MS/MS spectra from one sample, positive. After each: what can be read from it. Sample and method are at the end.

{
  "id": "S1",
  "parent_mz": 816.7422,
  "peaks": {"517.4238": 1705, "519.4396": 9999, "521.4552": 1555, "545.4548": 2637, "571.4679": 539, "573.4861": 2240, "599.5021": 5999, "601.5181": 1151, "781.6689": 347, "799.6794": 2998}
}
Best ion formula, uncertain: C52H98NO5+. This ion alone may not settle the call. (p = 0.88). Retention time: 575 s.
Annotated peaks: m/z 517.4238 C33H57O4+; m/z 519.4396 C33H59O4+; m/z 521.4552 C33H61O4+; m/z 545.4548 C35H61O4+; m/z 573.4861 C37H65O4+; m/z 601.5181 C39H69O4+

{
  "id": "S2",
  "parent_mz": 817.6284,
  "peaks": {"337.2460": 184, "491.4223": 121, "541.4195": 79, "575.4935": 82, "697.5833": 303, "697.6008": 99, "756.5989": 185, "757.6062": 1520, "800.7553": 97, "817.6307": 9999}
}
The ion is C51H86NaO6+. This ion alone may not settle the call. Retention time: 555 s.

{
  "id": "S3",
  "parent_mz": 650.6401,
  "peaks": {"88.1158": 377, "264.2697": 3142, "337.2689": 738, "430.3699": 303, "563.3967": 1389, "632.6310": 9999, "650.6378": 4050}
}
Tentatively the lipid Cer 42:1;O2 (C42H83NO3, [M+H]+). (p = 0.53). Retention time: 536 s.
Annotated peaks: m/z 264.2697 C18H34N+; m/z 632.6310 C42H82NO2+ loss of H2O; m/z 650.6378 C42H84NO3+ (precursor)

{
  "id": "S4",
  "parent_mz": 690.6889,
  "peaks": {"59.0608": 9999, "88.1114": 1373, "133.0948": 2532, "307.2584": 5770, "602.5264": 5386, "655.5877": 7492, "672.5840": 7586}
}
Small ions: 88.1114 C5H14N+, 59.0608 C2H7N2+. Retention time: 516 s.

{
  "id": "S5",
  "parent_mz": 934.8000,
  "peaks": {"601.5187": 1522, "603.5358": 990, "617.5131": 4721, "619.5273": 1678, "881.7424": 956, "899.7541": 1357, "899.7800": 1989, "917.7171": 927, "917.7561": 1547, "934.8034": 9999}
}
No confident match or formula. Retention time: 533 s.

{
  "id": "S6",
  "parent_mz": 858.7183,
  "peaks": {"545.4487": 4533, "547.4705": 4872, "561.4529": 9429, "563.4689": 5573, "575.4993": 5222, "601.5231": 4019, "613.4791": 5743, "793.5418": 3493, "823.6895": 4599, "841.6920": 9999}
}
Best ion formula, uncertain: C51H97NNaO7+. This ion alone may not settle the call. (p = 0.80). Retention time: 524 s.
Annotated peaks: m/z 561.4529 C35H61O5+; m/z 563.4689 C35H63O5+; m/z 575.4993 C35H68NaO4+; m/z 613.4791 C37H66NaO5+; m/z 841.6920 C51H94NaO7+ loss of NH3

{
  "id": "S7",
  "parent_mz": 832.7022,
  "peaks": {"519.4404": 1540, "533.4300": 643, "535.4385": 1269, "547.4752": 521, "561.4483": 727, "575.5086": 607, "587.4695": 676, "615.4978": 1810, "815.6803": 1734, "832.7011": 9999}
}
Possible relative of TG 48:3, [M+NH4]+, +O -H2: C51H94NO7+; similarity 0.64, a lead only. Losses from the precursor: NH3 to 815.6803. Retention time: 519 s.

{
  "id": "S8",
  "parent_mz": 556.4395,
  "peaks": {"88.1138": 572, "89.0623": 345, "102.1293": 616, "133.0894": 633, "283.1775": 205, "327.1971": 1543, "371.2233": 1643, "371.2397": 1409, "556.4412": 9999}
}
Best ion formula, uncertain: C28H62NO9+. Retention time: 661 s.

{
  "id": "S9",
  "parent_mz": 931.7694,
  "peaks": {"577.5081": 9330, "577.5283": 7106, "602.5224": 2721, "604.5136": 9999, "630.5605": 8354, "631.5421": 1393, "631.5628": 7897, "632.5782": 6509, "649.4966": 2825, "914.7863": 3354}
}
The ion is C59H104NaO6+. This ion alone may not settle the call. Retention time: 632 s.

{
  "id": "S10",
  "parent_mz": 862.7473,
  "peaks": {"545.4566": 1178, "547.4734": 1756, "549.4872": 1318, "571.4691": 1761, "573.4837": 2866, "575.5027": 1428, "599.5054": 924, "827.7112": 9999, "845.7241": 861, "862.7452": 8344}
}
Likely formula C53H96O7 ([M+NH4]+, ion C53H100NO7+). (p = 0.90). Retention time: 532 s.
Annotated peaks: m/z 545.4566 C35H61O4+; m/z 547.4734 C35H63O4+; m/z 549.4872 C35H65O4+; m/z 575.5027 C37H67O4+; m/z 827.7112 C53H95O6+ loss of H2O + NH3; m/z 845.7241 C53H97O7+ loss of NH3; m/z 862.7452 C53H100NO7+ (precursor)

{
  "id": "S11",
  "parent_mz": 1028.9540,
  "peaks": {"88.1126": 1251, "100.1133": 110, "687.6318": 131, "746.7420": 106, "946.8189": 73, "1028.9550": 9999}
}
Best ion formula, uncertain: C66H126NO6+. (p = 0.64). Retention time: 667 s.
Annotated peaks: m/z 687.6318 C45H83O4+; m/z 746.7420 C49H96NO3+; m/z 1028.9550 C66H126NO6+ (precursor)

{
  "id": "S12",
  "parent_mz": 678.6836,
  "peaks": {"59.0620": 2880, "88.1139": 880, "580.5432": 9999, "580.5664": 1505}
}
Likely inorganic or metal-containing ion. (p = 0.65). Retention time: 528 s.

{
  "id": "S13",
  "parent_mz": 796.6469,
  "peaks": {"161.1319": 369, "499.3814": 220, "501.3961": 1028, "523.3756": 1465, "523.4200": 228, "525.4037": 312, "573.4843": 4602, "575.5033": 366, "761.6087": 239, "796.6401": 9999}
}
The ion is C50H86NO6+. Retention time: 545 s.

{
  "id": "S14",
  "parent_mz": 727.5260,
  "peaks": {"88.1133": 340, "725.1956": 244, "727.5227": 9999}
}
The ion is C43H76KO6+. This ion alone may not settle the call. Retention time: 516 s.

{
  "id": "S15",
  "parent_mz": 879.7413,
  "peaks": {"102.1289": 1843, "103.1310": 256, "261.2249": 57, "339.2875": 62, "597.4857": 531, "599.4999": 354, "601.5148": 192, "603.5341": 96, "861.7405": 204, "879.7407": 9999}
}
Best ion formula, uncertain: C55H100NaO6+. Retention time: 603 s.

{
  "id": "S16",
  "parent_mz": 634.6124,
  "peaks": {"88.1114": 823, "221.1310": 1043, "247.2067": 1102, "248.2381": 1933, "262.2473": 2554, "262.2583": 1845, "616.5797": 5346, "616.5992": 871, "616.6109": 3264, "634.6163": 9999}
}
Tentatively the lipid Cer 41:2;O2 (C41H79NO3, [M+H]+). Retention time: 503 s.

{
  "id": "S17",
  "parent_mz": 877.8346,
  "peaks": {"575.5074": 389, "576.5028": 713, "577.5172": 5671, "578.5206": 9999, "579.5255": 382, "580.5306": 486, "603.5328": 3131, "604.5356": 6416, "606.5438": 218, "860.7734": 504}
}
Best ion formula, uncertain: C55H109N2O5+. This ion alone may not settle the call. Retention time: 654 s.

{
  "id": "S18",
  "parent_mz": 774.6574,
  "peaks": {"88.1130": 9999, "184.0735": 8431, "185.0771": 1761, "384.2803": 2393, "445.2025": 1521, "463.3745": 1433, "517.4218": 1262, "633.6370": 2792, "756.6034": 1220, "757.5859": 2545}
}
Losses from the precursor: C2H8NO4P to 633.6370. Small ions: 88.1130 C5H14N+. Retention time: 499 s.

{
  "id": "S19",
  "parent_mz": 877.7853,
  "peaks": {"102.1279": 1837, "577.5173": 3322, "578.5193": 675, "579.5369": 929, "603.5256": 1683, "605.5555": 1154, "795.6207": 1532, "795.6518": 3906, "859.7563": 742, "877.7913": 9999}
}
Small ions: 102.1279 C6H16N+. Retention time: 580 s.

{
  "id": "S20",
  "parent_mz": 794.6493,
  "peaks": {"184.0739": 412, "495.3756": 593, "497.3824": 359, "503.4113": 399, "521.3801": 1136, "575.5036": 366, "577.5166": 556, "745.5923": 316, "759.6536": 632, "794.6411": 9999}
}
Not annotated. Retention time: 502 s.

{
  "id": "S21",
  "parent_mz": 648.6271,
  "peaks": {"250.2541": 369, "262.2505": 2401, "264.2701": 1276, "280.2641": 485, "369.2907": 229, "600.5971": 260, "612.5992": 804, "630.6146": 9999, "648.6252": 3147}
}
Best ion formula, uncertain: C42H82NO3+. This spectrum alone may not be enough to confirm it. Retention time: 509 s.

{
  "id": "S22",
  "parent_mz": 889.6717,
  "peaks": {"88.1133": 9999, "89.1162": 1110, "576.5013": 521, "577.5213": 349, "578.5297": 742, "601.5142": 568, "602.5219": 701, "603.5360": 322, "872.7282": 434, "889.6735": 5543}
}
Best ion formula, uncertain: C55H94KO6+. This ion alone may not settle the call. Retention time: 590 s.

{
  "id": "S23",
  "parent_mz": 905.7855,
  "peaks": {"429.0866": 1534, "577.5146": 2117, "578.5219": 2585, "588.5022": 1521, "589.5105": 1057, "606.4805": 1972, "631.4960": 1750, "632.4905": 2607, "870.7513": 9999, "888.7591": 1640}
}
Losses from the precursor: NH3 to 888.7591, H2O + NH3 to 870.7513. Retention time: 558 s.

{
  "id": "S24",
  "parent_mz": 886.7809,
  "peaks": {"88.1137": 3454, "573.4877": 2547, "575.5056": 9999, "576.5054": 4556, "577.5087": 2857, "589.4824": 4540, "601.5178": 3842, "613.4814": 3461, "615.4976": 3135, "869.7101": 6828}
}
Best ion formula, uncertain: C56H104NO6+. Likely class: Glycerolipids. (p = 0.87). Retention time: 571 s.
Annotated peaks: m/z 573.4877 C37H65O4+; m/z 575.5056 C37H67O4+; m/z 589.4824 C37H65O5+; m/z 601.5178 C39H69O4+; m/z 615.4976 C39H67O5+

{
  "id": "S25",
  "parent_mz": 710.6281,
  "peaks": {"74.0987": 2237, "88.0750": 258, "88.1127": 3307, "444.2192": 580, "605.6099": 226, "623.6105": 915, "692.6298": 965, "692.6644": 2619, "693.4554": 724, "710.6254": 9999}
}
Small ions: 88.1127 C5H14N+, 88.0750 C4H10NO+. Retention time: 504 s.

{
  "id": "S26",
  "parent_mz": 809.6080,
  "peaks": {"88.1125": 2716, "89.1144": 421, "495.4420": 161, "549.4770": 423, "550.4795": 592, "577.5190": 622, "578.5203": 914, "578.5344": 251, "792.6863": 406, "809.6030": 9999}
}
Best ion formula, uncertain: C49H86KO6+. This ion alone may not settle the call. Retention time: 565 s.

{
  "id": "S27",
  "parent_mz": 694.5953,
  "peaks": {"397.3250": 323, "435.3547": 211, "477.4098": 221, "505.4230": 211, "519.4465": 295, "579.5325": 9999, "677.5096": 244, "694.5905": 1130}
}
Best ion formula, uncertain: C42H80NO6+. Retention time: 516 s.
Annotated peaks: m/z 579.5325 C37H71O4+ loss of C5H9NO2; m/z 694.5905 C42H80NO6+ (precursor)

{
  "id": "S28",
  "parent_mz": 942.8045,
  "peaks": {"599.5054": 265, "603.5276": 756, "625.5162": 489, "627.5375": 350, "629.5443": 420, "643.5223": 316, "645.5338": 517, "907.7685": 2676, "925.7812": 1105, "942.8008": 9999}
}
Best ion formula, uncertain: C59H106NO7+. The selected precursor is its M+2 isotope peak. Retention time: 566 s.

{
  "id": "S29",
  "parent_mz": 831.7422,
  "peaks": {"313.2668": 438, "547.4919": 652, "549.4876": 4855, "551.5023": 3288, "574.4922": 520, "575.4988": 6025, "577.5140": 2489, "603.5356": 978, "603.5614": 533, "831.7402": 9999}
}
The ion is C53H99O6+. This ion alone may not settle the call. (p = 0.95). Retention time: 620 s.
Annotated peaks: m/z 547.4919 C32H67O6+; m/z 549.4876 C35H65O4+; m/z 551.5023 C35H67O4+; m/z 603.5356 C39H71O4+; m/z 831.7402 C53H99O6+ (precursor)

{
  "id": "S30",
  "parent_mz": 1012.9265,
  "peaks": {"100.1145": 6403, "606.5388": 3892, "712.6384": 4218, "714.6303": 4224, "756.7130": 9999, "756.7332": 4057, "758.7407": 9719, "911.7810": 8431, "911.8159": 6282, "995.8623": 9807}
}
Best ion formula, uncertain: C65H122NO6+. Retention time: 655 s.

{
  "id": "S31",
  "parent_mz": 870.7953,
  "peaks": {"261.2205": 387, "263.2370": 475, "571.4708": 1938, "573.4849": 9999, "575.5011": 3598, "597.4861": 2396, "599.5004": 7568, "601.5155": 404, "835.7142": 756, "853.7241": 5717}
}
Best ion formula, uncertain: C56H104NO5+. This ion alone may not settle the call. (p = 0.61). Retention time: 596 s.
Annotated peaks: m/z 263.2370 C18H31O+; m/z 571.4708 C37H63O4+; m/z 573.4849 C37H65O4+; m/z 575.5011 C37H67O4+; m/z 599.5004 C39H67O4+

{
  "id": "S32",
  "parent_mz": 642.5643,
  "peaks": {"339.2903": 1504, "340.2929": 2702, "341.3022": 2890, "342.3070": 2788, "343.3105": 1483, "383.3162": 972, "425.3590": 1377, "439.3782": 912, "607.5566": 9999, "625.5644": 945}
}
Candidate ion formulas, none certain: C38H76NO6+, score 0.42. Retention time: 505 s.

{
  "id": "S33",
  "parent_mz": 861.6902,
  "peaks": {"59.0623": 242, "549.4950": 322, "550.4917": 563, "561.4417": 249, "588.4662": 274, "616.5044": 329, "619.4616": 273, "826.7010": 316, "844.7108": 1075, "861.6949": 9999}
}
The ion is C54H94NaO6+. This ion alone may not settle the call. Retention time: 593 s.

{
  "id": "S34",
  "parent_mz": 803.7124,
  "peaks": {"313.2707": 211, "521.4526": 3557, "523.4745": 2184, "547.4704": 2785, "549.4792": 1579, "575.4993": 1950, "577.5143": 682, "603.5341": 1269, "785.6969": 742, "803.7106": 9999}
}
The ion is C51H95O6+. This ion alone may not settle the call. Retention time: 605 s.

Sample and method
Method: QTOF positive mode
Run type: pooled QC
Title: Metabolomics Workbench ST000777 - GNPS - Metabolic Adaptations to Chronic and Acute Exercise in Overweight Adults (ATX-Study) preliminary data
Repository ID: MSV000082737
